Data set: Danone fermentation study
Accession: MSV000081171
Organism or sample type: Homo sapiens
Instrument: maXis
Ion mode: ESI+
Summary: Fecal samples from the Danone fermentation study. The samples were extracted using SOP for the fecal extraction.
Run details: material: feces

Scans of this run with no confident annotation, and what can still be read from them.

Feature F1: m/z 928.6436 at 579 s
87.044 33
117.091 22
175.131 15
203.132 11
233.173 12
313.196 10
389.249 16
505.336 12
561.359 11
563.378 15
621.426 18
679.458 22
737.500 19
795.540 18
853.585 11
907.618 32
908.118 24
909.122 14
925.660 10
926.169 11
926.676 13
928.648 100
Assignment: Fragments with one fitting formula: 117.091 C6H13O2+, 87.044 C4H7O2+. Formula: undetermined. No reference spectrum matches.

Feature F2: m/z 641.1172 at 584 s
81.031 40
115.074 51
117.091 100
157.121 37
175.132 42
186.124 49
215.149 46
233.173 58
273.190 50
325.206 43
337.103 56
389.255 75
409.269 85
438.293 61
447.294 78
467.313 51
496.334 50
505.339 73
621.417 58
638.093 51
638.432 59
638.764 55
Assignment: Tentative composition C30H25O16+. A better scan would help confirm this. Some main peaks are unassigned, so the spectrum may be mixed.

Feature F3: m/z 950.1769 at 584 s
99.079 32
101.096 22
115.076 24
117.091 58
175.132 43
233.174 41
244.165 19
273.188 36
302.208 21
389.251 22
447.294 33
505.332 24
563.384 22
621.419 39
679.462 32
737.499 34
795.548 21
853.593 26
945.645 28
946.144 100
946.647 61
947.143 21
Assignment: Fragments with one fitting formula: 117.091 C6H13O2+, 115.076 C6H11O2+, 101.096 C6H13O+. Formula: undetermined. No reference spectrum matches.
